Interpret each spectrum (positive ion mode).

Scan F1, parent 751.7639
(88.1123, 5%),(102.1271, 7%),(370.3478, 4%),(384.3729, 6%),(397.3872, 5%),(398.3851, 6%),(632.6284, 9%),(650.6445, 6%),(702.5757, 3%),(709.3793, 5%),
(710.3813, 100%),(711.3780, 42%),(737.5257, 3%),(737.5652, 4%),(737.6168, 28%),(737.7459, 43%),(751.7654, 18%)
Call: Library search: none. Formula: undetermined. Low-mass fragments fit 102.1271 C6H16N+, 88.1123 C5H14N+. tR 9.0 min.

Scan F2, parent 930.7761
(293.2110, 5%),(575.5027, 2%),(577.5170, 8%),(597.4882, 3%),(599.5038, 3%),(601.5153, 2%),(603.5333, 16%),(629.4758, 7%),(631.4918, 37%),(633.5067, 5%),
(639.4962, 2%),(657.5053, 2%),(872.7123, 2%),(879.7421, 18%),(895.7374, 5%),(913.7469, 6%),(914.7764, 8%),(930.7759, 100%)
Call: Ion formula probably C57H104NO8+. tR 9.1 min.
Peak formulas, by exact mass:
  293.2110 C18H29O3+
  575.5027 C37H67O4+
  577.5170 C37H69O4+
  597.4882 C39H65O4+
  599.5038 C39H67O4+
  603.5333 C39H71O4+
  629.4758 C39H65O6+
  631.4918 C39H67O6+
  633.5067 C39H69O6+
  657.5053 C41H69O6+
  895.7374 C57H99O7+ (H2O + NH3 lost)
  913.7469 C57H101O8+ (NH3 lost)
  930.7759 C57H104NO8+ precursor

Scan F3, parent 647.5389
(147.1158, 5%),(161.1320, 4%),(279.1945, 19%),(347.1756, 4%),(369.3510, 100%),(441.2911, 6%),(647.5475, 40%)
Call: Tentatively CCCCCCCCCCOc1ccc(C(=O)OC2CCC3(C)C(=CCC4C3CCC3(C)C(C(C)CCCC(C)C)CCC43)C2)cc1 or a related isomer (C44H70O3, [M+H]+). Likely class: Steroids and steroid derivatives. (p = 0.51). tR 9.2 min.
Chance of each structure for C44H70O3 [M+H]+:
  CCCCCCCCCCOc1ccc(C(=O)OC2CCC3(C)C(=CCC4C3CCC3(C)C(C(C)CCCC(C)C)CCC43)C2)cc1: 0.26
  CC(C)CCCC(C)C1CCC2C3CC=C4CC(OC(=O)CCCCCCCCCCOc5ccccc5)CCC4(C)C3CCC12C (in silico): 0.04
  CC(C)CCCC(C)C1CCC2C3CC=C4CC(OC(=O)CCc5cc(C(C)(C)C)c(O)c(C(C)(C)C)c5)CCC4(C)C3CCC12C (in silico): 0.03
  something else: 0.67
Peak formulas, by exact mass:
  147.1158 C11H15+
  161.1320 C12H17+
  279.1945 C17H27O3+
  369.3510 C27H45+

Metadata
Study design: Mouse dams were fed control, Mediterranean or Western high-fat diets, with or without bisphenol A, before and during pregnancy and lactation. Offspring were weaned onto control diet and their plasma was profiled by untargeted LC-MS at 10 months. The study asks whether prenatal diet affects metabolic programming.
Sample: run type: pooled QC
Dataset: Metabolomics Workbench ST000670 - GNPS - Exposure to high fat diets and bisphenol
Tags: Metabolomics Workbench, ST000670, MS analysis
